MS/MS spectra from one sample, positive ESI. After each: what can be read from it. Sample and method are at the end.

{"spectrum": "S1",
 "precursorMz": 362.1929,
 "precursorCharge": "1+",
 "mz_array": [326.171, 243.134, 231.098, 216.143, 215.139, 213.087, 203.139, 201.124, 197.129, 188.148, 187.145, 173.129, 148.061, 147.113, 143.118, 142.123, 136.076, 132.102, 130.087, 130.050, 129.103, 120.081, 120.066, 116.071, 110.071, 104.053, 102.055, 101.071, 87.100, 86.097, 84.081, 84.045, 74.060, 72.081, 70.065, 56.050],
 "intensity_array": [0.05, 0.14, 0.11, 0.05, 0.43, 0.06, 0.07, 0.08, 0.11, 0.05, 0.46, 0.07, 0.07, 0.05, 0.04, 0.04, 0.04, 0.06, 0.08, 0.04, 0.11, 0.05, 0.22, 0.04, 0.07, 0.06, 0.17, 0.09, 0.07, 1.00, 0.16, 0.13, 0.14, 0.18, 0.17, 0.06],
 "ann": ["C15H24N3O5+ loss of 2 H2O", "C11H19N2O4+", "C9H15N2O5+", "", "C10H19N2O3+", "C9H13N2O4+", "C9H19N2O3+", "C9H17N2O3+", "C10H17N2O2+", "", "C9H19N2O2+", "C8H17N2O2+", "C5H10NO4+", "C6H15N2O2+", "C7H15N2O+", "C8H16NO+", "C8H10NO+", "C6H14NO2+", "C6H12NO2+", "C5H8NO3+", "C6H13N2O+", "C8H10N+", "C4H10NO3+", "C5H10NO2+", "C5H8N3+", "", "C4H8NO2+", "C4H9N2O+", "", "C5H12N+", "C5H10N+", "C4H6NO+", "C3H8NO+", "C4H10N+", "C4H8N+", "C3H6N+"]}
ID: [M+H]+ of C15H27N3O7; a weak lead is Leu-Thr-Glu, CC(C)CC(N)C(=O)NC(C(=O)NC(CCC(=O)O)C(=O)O)C(C)O or something close to it. Class: Polypeptides. It comes off at 0.6 min.
Ranked candidates for C15H27N3O7 [M+H]+: Leu-Glu-Thr, CC(C)CC(N)C(=O)NC(CCC(=O)O)C(=O)NC(C(=O)O)C(C)O (9%) | Ile-Glu-Thr, CCC(C)C(N)C(=O)NC(CCC(=O)O)C(=O)NC(C(=O)O)C(C)O (5%) | Leu-Thr-Glu, CC(C)CC(N)C(=O)NC(C(=O)NC(CCC(=O)O)C(=O)O)C(C)O (4%) | something else (82%)

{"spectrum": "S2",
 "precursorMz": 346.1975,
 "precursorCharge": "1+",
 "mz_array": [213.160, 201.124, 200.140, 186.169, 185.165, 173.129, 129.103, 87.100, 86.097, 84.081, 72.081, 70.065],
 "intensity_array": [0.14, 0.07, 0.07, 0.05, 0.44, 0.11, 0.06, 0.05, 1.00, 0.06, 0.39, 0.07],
 "ann": ["C11H21N2O2+", "C9H17N2O3+", "C9H18N3O2+", "", "C10H21N2O+", "C8H17N2O2+", "C6H13N2O+", "", "C5H12N+", "C5H10N+", "C4H10N+", "C4H8N+"]}
ID: Ion C15H28N3O6+, likely [M+H]+ of C15H27N3O6; structure open. It comes off at 0.6 min.
Ranked candidates for C15H27N3O6 [M+H]+: Val-Leu-Asp, CC(C)CC(NC(=O)C(N)C(C)C)C(=O)NC(CC(=O)O)C(=O)O (11%) | Val-Ile-Asp, CCC(C)C(NC(=O)C(N)C(C)C)C(=O)NC(CC(=O)O)C(=O)O (5%) | Leu-Val-Asp, CC(C)CC(N)C(=O)NC(C(=O)NC(CC(=O)O)C(=O)O)C(C)C (3%) | something else (81%)

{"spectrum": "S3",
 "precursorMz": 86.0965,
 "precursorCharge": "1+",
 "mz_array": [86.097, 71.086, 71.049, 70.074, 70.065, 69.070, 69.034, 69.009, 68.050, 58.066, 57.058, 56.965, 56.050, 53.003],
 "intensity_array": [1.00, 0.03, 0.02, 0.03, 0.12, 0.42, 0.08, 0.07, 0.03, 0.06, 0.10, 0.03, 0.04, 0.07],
 "ann": ["C5H12N+ precursor", "", "", "", "C4H8N+ loss of CH4", "C5H9+ loss of NH3", "", "", "", "C3H8N+ loss of C2H4", "", "", "C3H6N+ loss of C2H6", ""]}
ID: Ion C5H12N+, likely [M+H]+ of C5H11N; structure open. It comes off at 0.6 min.
Ranked candidates for C5H11N [M+H]+: Piperidine, C1CCNCC1 (33%) | pentan-2-imine, CCCC(C)=N (9%) | something else (58%)

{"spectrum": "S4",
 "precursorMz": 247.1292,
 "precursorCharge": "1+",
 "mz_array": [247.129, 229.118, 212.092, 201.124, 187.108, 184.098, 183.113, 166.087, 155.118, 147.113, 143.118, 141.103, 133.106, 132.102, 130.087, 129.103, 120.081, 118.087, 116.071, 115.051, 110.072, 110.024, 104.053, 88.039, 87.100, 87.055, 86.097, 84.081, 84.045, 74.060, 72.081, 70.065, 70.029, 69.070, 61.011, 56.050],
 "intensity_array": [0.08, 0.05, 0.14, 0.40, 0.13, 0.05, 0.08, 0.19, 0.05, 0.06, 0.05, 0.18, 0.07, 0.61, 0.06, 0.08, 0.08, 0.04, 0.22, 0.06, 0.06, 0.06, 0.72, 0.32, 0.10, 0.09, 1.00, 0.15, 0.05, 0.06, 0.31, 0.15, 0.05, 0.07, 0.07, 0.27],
 "ann": ["C10H19N2O5+ precursor", "C10H17N2O4+ loss of H2O", "C10H14NO4+ loss of H2O + NH3", "C9H17N2O3+ loss of CH2O2", "C8H15N2O3+ loss of C2H4O2", "C9H14NO3+ loss of CH5NO2", "C9H15N2O2+ loss of CH2O2 + H2O", "C9H12NO2+ loss of CH7NO3", "C8H15N2O+ loss of C2H4O4", "C6H15N2O2+", "C7H15N2O+", "C7H13N2O+", "", "C6H14NO2+", "C6H12NO2+", "C6H13N2O+", "C8H10N+", "C5H12NO2+", "C5H10NO2+", "C4H7N2O2+", "", "C5H4NO2+", "", "C3H6NO2+", "", "C3H7N2O+", "C5H12N+", "C5H10N+", "C4H6NO+", "C3H8NO+", "C4H10N+", "C4H8N+", "C3H4NO+", "C5H9+", "", "C3H6N+"]}
ID: [M+H]+ of C10H18N2O5; a weak lead is Asp-Ile, CCC(C)C(NC(=O)C(N)CC(=O)O)C(=O)O or something close to it. Class: Carboxylic acids and derivatives. It comes off at 0.7 min.
Ranked candidates for C10H18N2O5 [M+H]+: Asp-Ile, CCC(C)C(NC(=O)C(N)CC(=O)O)C(=O)O (63%) | aspartylleucine, CC(C)CC(NC(=O)C(N)CC(=O)O)C(=O)O (11%) | something else (26%)

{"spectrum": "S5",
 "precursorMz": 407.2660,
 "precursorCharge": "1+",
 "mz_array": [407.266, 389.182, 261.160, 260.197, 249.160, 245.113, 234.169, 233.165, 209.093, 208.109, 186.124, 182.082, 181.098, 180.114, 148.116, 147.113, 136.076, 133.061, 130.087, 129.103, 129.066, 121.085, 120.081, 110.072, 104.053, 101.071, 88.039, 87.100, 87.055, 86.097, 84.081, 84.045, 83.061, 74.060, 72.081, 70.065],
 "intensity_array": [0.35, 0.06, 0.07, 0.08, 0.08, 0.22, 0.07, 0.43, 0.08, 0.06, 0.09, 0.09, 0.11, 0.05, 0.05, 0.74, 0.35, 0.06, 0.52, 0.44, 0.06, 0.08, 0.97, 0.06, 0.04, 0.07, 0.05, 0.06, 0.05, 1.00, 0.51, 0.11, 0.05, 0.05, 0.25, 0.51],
 "ann": ["C21H35N4O4+ precursor", "", "C15H21N2O2+", "C12H26N3O3+", "C14H21N2O2+", "", "", "C14H21N2O+", "C10H13N2O3+", "C10H14N3O2+", "C8H16N3O2+", "C9H12NO3+", "C9H13N2O2+", "C9H14N3O+", "", "C6H15N2O2+", "C8H10NO+", "C4H9N2O3+", "C6H12NO2+", "C6H13N2O+", "C5H9N2O2+", "", "C8H10N+", "C5H8N3+", "", "C4H9N2O+", "C3H6NO2+", "", "C3H7N2O+", "C5H12N+", "C5H10N+", "C4H6NO+", "C4H7N2+", "C3H8NO+", "C4H10N+", "C4H8N+"]}
ID: [M+H]+ of C21H34N4O4; a weak lead is FIK, CCC(C)C(NC(=O)C(N)Cc1ccccc1)C(=O)NC(CCCCN)C(=O)O or something close to it. Class: Polypeptides. It comes off at 0.8 min.
Ranked candidates for C21H34N4O4 [M+H]+: phenylalanylleucyllysine, CC(C)CC(NC(=O)C(N)Cc1ccccc1)C(=O)NC(CCCCN)C(=O)O (19%) | FIK, CCC(C)C(NC(=O)C(N)Cc1ccccc1)C(=O)NC(CCCCN)C(=O)O (13%) | leucylphenylalanyllysine, CC(C)CC(N)C(=O)NC(Cc1ccccc1)C(=O)NC(CCCCN)C(=O)O (3%) | something else (65%)

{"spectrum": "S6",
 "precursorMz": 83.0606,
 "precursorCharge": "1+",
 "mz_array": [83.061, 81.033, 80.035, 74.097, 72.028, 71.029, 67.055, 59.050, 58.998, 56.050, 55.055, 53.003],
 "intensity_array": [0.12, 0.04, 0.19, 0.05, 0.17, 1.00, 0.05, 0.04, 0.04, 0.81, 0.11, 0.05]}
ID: Ion formula C4H7N2+; adduct and structure open. This scan alone may not settle the call. Much of the strong signal is not assigned to this ion. It comes off at 0.8 min.

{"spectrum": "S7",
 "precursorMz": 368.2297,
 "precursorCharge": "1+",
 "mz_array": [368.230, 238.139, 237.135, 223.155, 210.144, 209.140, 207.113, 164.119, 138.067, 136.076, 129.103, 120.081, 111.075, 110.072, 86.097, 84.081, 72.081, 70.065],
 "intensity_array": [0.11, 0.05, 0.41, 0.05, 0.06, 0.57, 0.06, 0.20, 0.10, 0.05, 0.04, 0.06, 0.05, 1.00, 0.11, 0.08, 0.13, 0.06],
 "ann": ["C17H30N5O4+ precursor", "", "C11H17N4O2+", "C11H19N4O+", "", "C10H17N4O+", "C11H15N2O2+", "C9H14N3+", "C6H8N3O+", "C8H10NO+", "C6H13N2O+", "C8H10N+", "", "C5H8N3+", "C5H12N+", "C5H10N+", "C4H10N+", "C4H8N+"]}
ID: Ion C17H30N5O4+, likely [M+H]+ of C17H29N5O4; structure open. It comes off at 0.8 min.
Ranked candidates for C17H29N5O4 [M+H]+: CCC(C)C(NC(=O)C(NC(=O)C(N)Cc1cnc[nH]1)C(C)C)C(=O)O (17%) | CC(C)CC(NC(=O)C(NC(=O)C(N)Cc1cnc[nH]1)C(C)C)C(=O)O (6%) | something else (77%)

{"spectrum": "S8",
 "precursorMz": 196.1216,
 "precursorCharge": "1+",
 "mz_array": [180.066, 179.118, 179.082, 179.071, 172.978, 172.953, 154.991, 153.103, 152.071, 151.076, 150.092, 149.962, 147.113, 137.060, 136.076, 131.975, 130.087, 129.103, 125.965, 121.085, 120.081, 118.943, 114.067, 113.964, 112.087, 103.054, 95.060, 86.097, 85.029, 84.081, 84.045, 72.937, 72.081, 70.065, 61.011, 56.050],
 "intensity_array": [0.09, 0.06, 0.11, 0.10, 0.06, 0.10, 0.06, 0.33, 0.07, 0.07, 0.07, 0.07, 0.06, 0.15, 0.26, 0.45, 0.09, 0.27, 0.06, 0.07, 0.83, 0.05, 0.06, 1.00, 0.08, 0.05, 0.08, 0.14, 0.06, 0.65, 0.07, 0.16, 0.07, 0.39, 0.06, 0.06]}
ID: Fragments with one fitting formula: 153.103 C8H13N2O+, 152.071 C8H10NO2+, 151.076 C9H11O2+, 150.092 C9H12NO+, 137.060 C8H9O2+, 136.076 C8H10NO+, 130.087 C6H12NO2+, 129.103 C6H13N2O+, 120.081 C8H10N+, 114.067 C4H8N3O+, 86.097 C5H12N+, 72.081 C4H10N+. Commonly read as 136.076 (tyrosine immonium), 120.081 (phenylalanine immonium), though other structures fit. It comes off at 0.8 min.

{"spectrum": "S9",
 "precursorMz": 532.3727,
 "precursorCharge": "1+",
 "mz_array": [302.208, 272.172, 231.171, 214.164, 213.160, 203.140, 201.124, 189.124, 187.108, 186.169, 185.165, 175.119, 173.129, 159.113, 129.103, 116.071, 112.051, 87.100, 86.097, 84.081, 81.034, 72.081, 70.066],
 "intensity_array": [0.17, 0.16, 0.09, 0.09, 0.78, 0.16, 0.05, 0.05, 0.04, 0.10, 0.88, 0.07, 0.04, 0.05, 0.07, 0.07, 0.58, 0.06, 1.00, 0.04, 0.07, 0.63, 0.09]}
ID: Fragments with one fitting formula: 129.103 C6H13N2O+, 116.071 C5H10NO2+, 112.051 C4H6N3O+, 86.097 C5H12N+, 81.034 C5H5O+, 72.081 C4H10N+, 70.066 C4H8N+. Commonly read as 86.097 (leucine or isoleucine immonium), though other structures fit. Tentative formulas, best first: C28H51N3NaO5+ (87% of fragment height). It comes off at 0.8 min.

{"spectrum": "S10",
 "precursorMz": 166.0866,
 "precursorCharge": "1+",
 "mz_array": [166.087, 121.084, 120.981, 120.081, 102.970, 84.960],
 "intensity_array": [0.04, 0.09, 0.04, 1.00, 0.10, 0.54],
 "ann": ["C9H12NO2+ precursor", "", "", "C8H10N+ phenylalanine immonium", "", ""]}
ID: Likely Phenylalanine, NC(Cc1ccccc1)C(=O)O (C9H11NO2, [M+H]+). It comes off at 0.9 min.
Ranked candidates for C9H11NO2 [M+H]+: Phenylalanine, NC(Cc1ccccc1)C(=O)O (83%) | something else (17%)

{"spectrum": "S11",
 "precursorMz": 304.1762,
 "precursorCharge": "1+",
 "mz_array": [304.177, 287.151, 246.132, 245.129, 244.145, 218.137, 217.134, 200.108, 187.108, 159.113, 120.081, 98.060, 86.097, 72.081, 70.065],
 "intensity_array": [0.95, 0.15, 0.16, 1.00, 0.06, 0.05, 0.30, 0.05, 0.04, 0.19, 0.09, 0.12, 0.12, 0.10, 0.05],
 "ann": ["C15H22N5O2+ precursor", "C15H19N4O2+ loss of NH3", "", "C14H17N2O2+ loss of CH5N3", "C14H18N3O+ loss of CH4N2O", "", "C13H17N2O+ loss of C2H5N3O", "C13H14NO+", "", "C7H15N2O2+", "C8H10N+", "C5H8NO+", "C5H12N+", "C4H10N+", "C4H8N+"]}
ID: Likely N=C(N)NCCCC1NC(=O)C(Cc2ccccc2)NC1=O or a close isomer (C15H21N5O2, [M+H]+). Class: Carboxylic acids and derivatives. It comes off at 0.9 min.
Ranked candidates for C15H21N5O2 [M+H]+: N=C(N)NCCCC1NC(=O)C(Cc2ccccc2)NC1=O (75%) | something else (25%)

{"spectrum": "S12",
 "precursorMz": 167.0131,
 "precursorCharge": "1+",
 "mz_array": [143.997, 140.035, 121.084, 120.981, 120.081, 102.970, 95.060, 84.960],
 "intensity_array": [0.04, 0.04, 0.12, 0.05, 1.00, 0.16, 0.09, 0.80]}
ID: Likely calcium adduct ion: CaC5H7N2O2+. It comes off at 0.9 min.

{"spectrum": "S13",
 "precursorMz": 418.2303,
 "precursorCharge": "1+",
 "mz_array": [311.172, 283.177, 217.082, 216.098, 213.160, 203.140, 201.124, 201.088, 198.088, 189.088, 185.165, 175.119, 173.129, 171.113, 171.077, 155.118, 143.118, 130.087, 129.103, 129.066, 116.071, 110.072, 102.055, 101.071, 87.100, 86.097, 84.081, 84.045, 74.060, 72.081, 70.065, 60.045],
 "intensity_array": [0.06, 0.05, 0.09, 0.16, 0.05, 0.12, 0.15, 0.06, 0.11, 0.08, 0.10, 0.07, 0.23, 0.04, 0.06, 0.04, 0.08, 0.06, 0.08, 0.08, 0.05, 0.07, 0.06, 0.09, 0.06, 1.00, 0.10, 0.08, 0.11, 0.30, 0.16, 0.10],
 "ann": ["C14H23N4O4+", "", "C8H13N2O5+", "C8H14N3O4+", "C11H21N2O2+", "C9H19N2O3+", "C9H17N2O3+", "C8H13N2O4+", "C8H12N3O3+", "C7H13N2O4+", "C10H21N2O+", "C6H15N4O2+", "C8H17N2O2+", "C8H15N2O2+", "C7H11N2O3+", "C8H15N2O+", "C7H15N2O+", "C6H12NO2+", "C6H13N2O+", "C5H9N2O2+", "C5H10NO2+", "C5H8N3+", "C4H8NO2+", "C4H9N2O+", "", "C5H12N+", "C5H10N+", "C4H6NO+", "C3H8NO+", "C4H10N+", "C4H8N+", "C2H6NO+"]}
ID: Ion C17H32N5O7+, likely [M+H]+ of C17H31N5O7; structure open. Class: Polypeptides. This scan alone may not settle the call. It comes off at 0.9 min.
Ranked candidates for C17H31N5O7 [M+H]+: CC(C)CC(NC(=O)C(N)C(C)O)C(=O)NC(CC(N)=O)C(=O)NC(C)C(=O)O (in silico) (8%) | CCC(C)C(NC(=O)C(N)C(C)O)C(=O)NC(CC(N)=O)C(=O)NC(C)C(=O)O (in silico) (3%) | something else (89%)

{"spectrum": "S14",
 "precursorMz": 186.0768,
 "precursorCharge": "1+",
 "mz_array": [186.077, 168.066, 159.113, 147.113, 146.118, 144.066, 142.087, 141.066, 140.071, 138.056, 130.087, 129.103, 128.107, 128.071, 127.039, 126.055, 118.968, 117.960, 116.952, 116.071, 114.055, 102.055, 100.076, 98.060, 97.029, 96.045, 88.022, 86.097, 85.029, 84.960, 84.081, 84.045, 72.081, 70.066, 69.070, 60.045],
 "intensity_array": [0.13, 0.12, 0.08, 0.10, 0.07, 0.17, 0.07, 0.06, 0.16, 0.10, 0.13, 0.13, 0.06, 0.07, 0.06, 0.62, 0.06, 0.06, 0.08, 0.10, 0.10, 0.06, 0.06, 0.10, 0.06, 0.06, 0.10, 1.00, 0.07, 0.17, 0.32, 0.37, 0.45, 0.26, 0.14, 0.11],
 "ann": ["C8H12NO4+ precursor", "C8H10NO3+ loss of H2O", "", "", "", "C6H10NO3+ loss of C2H2O", "C7H12NO2+ loss of CO2", "", "C7H10NO2+ loss of CH2O2", "C7H8NO2+ loss of CH4O2", "C6H12NO2+ loss of C2O2", "", "", "C6H10NO2+ loss of C2H2O2", "C6H7O3+ loss of C2H5NO", "C6H8NO2+ loss of C2H4O2", "", "", "", "C5H10NO2+ loss of C3H2O2", "C5H8NO2+ loss of C3H4O2", "C4H8NO2+ loss of C4H4O2", "C5H10NO+ loss of C3H2O3", "C5H8NO+ loss of C3H4O3", "C5H5O2+ loss of C3H7NO2", "C5H6NO+ loss of C3H6O3", "", "C5H12N+ loss of C3O4", "C4H5O2+", "", "C5H10N+", "C4H6NO+", "C4H10N+", "C4H8N+", "C5H9+", "C2H6NO+"]}
ID: Ion C8H12NO4+, likely [M+H]+ of C8H11NO4; structure open. It comes off at 0.9 min.

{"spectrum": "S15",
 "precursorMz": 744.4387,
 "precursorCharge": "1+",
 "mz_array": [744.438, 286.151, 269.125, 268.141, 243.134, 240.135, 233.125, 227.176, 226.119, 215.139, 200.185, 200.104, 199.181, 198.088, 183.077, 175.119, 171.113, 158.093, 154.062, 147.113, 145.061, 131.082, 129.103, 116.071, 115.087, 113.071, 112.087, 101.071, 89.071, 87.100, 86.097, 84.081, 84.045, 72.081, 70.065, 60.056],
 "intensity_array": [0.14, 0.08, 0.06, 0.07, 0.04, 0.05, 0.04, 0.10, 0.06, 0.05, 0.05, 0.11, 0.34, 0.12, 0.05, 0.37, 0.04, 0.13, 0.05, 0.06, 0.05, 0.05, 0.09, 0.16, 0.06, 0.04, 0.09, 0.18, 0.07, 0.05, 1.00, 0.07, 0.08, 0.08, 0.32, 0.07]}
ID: Fragments with one fitting formula: 158.093 C6H12N3O2+, 154.062 C6H8N3O2+, 147.113 C6H15N2O2+, 129.103 C6H13N2O+, 116.071 C5H10NO2+, 115.087 C5H11N2O+, 112.087 C5H10N3+, 101.071 C4H9N2O+, 89.071 C3H9N2O+, 86.097 C5H12N+, 84.081 C5H10N+, 84.045 C4H6NO+, 72.081 C4H10N+, 70.065 C4H8N+. Commonly read as 86.097 (leucine or isoleucine immonium), 70.065 (proline immonium), though other structures fit. It comes off at 0.9 min.

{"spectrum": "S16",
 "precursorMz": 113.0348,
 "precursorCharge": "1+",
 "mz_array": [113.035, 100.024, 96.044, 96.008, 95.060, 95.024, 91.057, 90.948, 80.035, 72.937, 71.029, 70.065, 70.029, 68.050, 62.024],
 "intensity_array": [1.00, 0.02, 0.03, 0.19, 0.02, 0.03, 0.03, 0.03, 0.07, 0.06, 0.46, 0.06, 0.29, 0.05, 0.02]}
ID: Ion formula C4H5N2O2+; adduct and structure open. It comes off at 1.0 min.

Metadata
Species: Mus musculus
Instrument: Q Exactive
Material: feces
Project: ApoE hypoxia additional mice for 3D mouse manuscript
